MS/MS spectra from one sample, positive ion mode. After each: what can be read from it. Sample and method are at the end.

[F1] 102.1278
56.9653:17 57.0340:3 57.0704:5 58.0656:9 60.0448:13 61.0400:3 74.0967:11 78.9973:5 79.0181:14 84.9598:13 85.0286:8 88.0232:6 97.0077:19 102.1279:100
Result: C6H16N+; most likely C6H15N as [M+H]+. No structure assigned. Retention time: 0.1 min.

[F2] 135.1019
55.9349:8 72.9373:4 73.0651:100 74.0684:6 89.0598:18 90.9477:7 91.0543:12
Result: Likely 2-(2-Ethoxyethoxy)ethanol, CCOCCOCCO (C6H14O3, [M+H]+). (p = 0.81). Retention time: 0.1 min.
Ranked candidates for C6H14O3 [M+H]+: 2-(2-Ethoxyethoxy)ethanol, CCOCCOCCO 0.81; not listed 0.19
Assigned peaks: 73.0651 C4H9O+ (piece *CCOCC); 89.0598 C4H9O2+ (C2H6O lost)

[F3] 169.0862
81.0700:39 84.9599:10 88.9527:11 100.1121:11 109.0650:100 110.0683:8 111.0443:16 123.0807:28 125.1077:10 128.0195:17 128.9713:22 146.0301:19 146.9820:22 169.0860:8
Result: C9H13O3+; most likely C9H12O3 as [M+H]+. No structure assigned. (p = 0.88). Retention time: 0.1 min.
Ranked candidates for C9H12O3 [M+H]+: 3,5-dimethyl-5-(2-oxopropyl)furan-2-one, CC(=O)CC1(C)C=C(C)C(=O)O1 0.18; 3-methyl-2-(3-oxobutyl)-2H-furan-5-one, CC(=O)CCC1OC(=O)C=C1C 0.08; CC(=O)CCC1=C(C)COC1=O (in silico) 0.07; CC(=O)CC1OC(=O)C(C)=C1C (in silico) 0.03; not listed 0.64
Assigned peaks: 81.0700 C6H9+ (C3H4O3 lost); 109.0650 C7H9O+ (C2H4O2 lost); 111.0443 C6H7O2+ (C3H6O lost); 123.0807 C8H11O+ (CH2O2 lost); 169.0860 C9H13O3+ precursor

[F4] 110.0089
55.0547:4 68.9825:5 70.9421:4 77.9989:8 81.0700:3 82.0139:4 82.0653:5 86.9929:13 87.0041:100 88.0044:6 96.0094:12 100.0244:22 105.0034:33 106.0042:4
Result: Likely magnesium adduct ion: MgC3H4NO2+. (p = 0.94). Retention time: 0.1 min.

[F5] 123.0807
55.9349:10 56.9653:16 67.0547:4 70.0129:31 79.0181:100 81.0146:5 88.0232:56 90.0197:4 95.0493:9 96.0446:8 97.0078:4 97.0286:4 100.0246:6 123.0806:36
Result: C8H11O+; most likely C8H10O as [M+H]+. No structure assigned. Retention time: 0.1 min.

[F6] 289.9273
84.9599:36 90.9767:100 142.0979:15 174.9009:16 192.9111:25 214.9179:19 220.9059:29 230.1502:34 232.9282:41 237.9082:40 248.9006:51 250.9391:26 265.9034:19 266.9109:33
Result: Reads as inorganic or metal-containing ion. (p = 0.80). Retention time: 0.2 min.

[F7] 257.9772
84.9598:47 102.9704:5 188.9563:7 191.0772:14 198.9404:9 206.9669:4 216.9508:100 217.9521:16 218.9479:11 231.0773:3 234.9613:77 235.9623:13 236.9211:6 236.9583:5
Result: Reads as inorganic or metal-containing ion. (p = 0.80). Retention time: 0.2 min.

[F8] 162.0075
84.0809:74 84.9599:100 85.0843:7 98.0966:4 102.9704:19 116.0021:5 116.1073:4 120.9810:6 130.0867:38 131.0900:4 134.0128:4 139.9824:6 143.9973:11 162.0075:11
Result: Likely calcium adduct ion: CaC3H8NO4+. (p = 0.68). Retention time: 0.2 min.

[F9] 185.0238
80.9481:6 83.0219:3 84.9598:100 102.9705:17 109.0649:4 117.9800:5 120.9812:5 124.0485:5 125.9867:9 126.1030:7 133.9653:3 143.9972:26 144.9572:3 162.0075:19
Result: Likely calcium adduct ion: CaC5H9N2O3+. (p = 0.93). Retention time: 0.2 min.

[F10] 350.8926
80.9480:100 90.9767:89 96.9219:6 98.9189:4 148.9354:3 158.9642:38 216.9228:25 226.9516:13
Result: Reads as inorganic or metal-containing ion. (p = 0.80). Retention time: 0.2 min.

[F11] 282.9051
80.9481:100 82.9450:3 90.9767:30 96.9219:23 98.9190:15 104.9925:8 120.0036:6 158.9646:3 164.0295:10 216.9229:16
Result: Reads as inorganic or metal-containing ion. (p = 0.80). Retention time: 0.2 min.

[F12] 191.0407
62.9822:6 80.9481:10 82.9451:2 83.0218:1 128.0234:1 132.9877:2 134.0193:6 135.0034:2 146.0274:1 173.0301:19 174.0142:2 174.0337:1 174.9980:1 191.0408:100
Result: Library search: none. No formula scored well. Neutral losses: NH3 to 174.0142, H2O to 173.0301. Retention time: 0.3 min.

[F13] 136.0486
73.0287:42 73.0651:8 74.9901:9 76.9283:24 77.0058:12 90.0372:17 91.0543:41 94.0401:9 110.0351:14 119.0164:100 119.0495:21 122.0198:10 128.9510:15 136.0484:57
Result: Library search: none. No formula scored well. Low-mass fragments fit 94.0401 C4H4N3+, 73.0651 C4H9O+, 73.0287 C3H5O2+. Retention time: 0.3 min.

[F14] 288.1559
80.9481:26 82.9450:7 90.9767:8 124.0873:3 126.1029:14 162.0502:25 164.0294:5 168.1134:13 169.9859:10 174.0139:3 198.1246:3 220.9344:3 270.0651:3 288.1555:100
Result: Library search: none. No formula scored well. Neutral losses: C6H10O5 to 126.1029. Low-mass fragments fit 168.1134 C8H14N3O+, 126.1029 C6H12N3+, 124.0873 C6H10N3+. Retention time: 0.3 min.

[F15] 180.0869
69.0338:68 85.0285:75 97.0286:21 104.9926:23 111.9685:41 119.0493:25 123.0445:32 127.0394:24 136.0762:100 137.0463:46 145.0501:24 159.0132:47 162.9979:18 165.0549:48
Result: Best ion formula, uncertain: C6H14NO5+. This scan alone may not settle the call. Much of the strong signal is not assigned to this ion. Retention time: 0.3 min.
